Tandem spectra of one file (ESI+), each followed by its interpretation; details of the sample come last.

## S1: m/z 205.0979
105.0724;70 | 115.0528;172 <C9H7+ (C2H6N2O2 lost)> | 117.0562;105 | 118.0649;111 <C8H8N+ (C3H5NO2 lost)> | 133.0495;70 | 144.0802;82 <C10H10N+ (CH3NO2 lost)> | 146.0616;249 | 151.0807;73 |
158.8589;73 | 159.0920;82 <C10H11N2+ (CH2O2 lost)> | 180.0204;67 | 188.0697;1000 <C11H10NO2+ (NH3 lost)> | 190.0803;67 | 203.0457;96
Call: [M+H]+ of C11H12N2O2; best candidate, uncertain: Tryptophan, NC(Cc1c[nH]c2ccccc12)C(=O)O. Likely class: Indoles and derivatives. Eluted at 64 s.
Candidates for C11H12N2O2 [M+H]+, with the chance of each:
- Tryptophan, NC(Cc1c[nH]c2ccccc12)C(=O)O (64%)
- not listed (36%)

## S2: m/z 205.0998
101.0600;51 <C5H9O2+> | 115.0541;104 <C9H7+ (C2H6N2O2 lost)> | 116.0603;64 | 117.0591;64 | 118.0630;87 <C8H8N+ from *c1c[nH]c2ccccc12> | 130.0663;70 | 142.0584;64 | 146.0605;397 <C9H8NO+ (C2H5NO lost)> |
147.0632;45 | 159.0929;70 | 163.9381;105 | 188.0708;1000 <C11H10NO2+ (NH3 lost)> | 189.0744;119 | 203.0460;68
Call: Likely Tryptophan, NC(Cc1c[nH]c2ccccc12)C(=O)O (C11H12N2O2, [M+H]+). Eluted at 76 s.
Candidates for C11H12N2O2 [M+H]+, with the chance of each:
- Tryptophan, NC(Cc1c[nH]c2ccccc12)C(=O)O (78%)
- not listed (22%)

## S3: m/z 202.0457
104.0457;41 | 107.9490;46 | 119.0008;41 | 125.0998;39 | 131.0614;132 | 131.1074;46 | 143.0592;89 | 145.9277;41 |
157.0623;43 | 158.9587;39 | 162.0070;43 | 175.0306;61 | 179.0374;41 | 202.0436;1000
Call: [M+H]+ of C10H7N3S; a weak lead is Thiabendazole, c1ccc2[nH]c(-c3cscn3)nc2c1 or something close to it. Eluted at 114 s.

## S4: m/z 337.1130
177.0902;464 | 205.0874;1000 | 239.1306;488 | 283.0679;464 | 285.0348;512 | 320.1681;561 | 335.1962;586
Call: [M+H]+ of C17H20O5S; best candidate, uncertain: Firocoxib, CC1(C)OC(=O)C(OCC2CC2)=C1c1ccc(S(C)(=O)=O)cc1. Eluted at 148 s.

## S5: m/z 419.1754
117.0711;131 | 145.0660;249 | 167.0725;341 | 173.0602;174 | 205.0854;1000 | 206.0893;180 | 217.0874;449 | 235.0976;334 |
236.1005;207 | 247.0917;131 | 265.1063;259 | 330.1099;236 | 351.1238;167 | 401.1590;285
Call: Likely metal adduct ion. Eluted at 180 s.

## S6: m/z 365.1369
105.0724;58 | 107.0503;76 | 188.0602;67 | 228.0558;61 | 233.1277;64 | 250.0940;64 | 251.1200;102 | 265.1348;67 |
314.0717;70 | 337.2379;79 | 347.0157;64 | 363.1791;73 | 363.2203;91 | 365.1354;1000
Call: Composition C20H22NaO5+; not identified further. Another ion of the same compound would help confirm this. Eluted at 200 s.

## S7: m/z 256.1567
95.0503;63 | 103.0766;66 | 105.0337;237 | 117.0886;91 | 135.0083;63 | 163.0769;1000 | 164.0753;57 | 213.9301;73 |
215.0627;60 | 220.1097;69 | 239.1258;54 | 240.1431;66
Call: C13H22NO4+; most likely C13H18O4 as [M+NH4]+. No structure assigned. Eluted at 240 s.

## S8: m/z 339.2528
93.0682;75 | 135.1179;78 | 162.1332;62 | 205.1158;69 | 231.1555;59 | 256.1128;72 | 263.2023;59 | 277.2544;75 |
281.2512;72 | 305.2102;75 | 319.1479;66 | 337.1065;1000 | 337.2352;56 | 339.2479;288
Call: Ion formula probably C18H36NaO4+. This scan alone may not settle the call. Much of the strong signal is not assigned to this ion. Eluted at 335 s.

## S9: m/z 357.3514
105.0321;42 | 109.1058;20 | 149.1321;17 | 163.0761;90 | 216.0552;20 | 217.2110;25 | 259.1187;24 | 265.2188;21 |
283.1682;20 | 295.1046;22 | 296.2948;1000 <C19H38NO+ (C2H7NO lost)> | 297.2982;310 | 355.2863;23 | 357.3469;469 <C21H45N2O2+ (precursor)>
Call: [M+H]+ of C21H44N2O2; a weak lead is 3-(hexadecanoylamino)-N,N-dimethylpropan-1-amine oxide, CCCCCCCCCCCCCCCC(=O)NCCC[N+](C)(C)[O-] or something close to it. Likely class: Fatty Acyls. Eluted at 343 s.
Candidates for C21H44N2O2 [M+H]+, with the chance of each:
- 3-(hexadecanoylamino)-N,N-dimethylpropan-1-amine oxide, CCCCCCCCCCCCCCCC(=O)NCCC[N+](C)(C)[O-] (61%)
- not listed (39%)

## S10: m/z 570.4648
133.0882;127 | 146.1006;66 | 177.1135;234 | 221.1383;120 <C10H21O5+> | 239.1446;69 | 271.2662;69 | 371.2294;125 <C16H35O9+> | 465.3795;74 <C25H53O7+> |
490.3154;66 | 503.3080;66 | 553.4314;865 <C29H61O9+ (NH3 lost)> | 554.4367;285 | 555.4336;74 | 570.4565;1000
Call: Ion formula probably C29H64NO9+. Eluted at 395 s.

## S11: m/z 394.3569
95.9654;54 | 128.1535;56 | 133.0864;350 | 151.0978;110 | 177.1144;56 | 183.2107;82 <C13H27+> | 195.1235;1000 <C8H19O5+> | 195.1608;61 |
196.1231;141 | 306.1291;61 | 353.1749;95 | 377.3270;606 <C21H45O5+ (NH3 lost)> | 378.3303;143 | 379.3335;61
Call: C21H48NO5+; most likely C21H44O5 as [M+NH4]+. No structure assigned. Eluted at 404 s.
Candidates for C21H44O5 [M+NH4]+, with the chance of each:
- 2-[2-[2-(2-tridecoxyethoxy)ethoxy]ethoxy]ethanol, CCCCCCCCCCCCCOCCOCCOCCOCCO (10%)
- not listed (90%)

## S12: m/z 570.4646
133.0886;106 | 177.1100;165 <C8H17O4+> | 183.2116;90 <C13H27+> | 221.1379;63 <C10H21O5+> | 271.2643;81 <C17H35O2+> | 283.2631;69 <C18H35O2+> | 315.2882;80 | 371.2267;326 <C16H35O9+> |
372.2296;116 | 553.4300;778 <C29H61O9+ (NH3 lost)> | 554.4344;281 | 555.4464;64 | 568.4078;54 | 570.4566;1000 <C29H64NO9+ (precursor)>
Call: Ion formula probably C29H64NO9+. Eluted at 412 s.
Candidates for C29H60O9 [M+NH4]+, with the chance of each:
- CCCCCCCCCCCCCOCCOCCOCCOCCOCCOCCOCCOCCO (28%)
- CC(C)CCCCCCCCCCOCCOCCOCCOCCOCCOCCOCCOCCO (4%)
- not listed (68%)

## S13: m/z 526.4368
133.0858;172 | 177.1122;150 | 221.1385;88 | 271.2626;70 <C17H35O2+> | 315.2900;76 | 327.2021;980 <C14H31O8+> | 328.2023;138 | 443.3340;642 |
444.3381;238 | 445.3383;66 | 509.4068;1000 <C27H57O8+ (NH3 lost)> | 510.4099;485 | 511.4101;127 | 526.4306;701 <C27H60NO8+ (precursor)>
Call: C27H60NO8+; most likely C27H56O8 as [M+NH4]+. No structure assigned. Eluted at 413 s.
Candidates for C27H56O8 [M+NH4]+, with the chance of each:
- CCCCCCCCCCCCCOCCOCCOCCOCCOCCOCCOCCO (21%)
- CC(C)CCCCCCCCCCOCCOCCOCCOCCOCCOCCOCCO (16%)
- not listed (63%)

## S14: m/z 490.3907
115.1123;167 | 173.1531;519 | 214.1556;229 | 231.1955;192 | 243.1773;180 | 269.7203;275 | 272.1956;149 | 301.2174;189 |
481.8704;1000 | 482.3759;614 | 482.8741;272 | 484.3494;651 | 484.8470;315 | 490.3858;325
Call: Ion formula probably C30H52NO4+. This scan alone may not settle the call. Much of the strong signal is not assigned to this ion. Eluted at 483 s.

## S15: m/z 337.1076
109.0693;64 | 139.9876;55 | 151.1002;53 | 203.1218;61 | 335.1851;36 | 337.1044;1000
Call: Ion formula probably C18H18NaO5+. Another ion of the same compound would help confirm this. Eluted at 498 s.

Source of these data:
Organism or sample type: Homo sapiens
Mass spectrometer: maXis
This injection: material: skin swab
Dataset: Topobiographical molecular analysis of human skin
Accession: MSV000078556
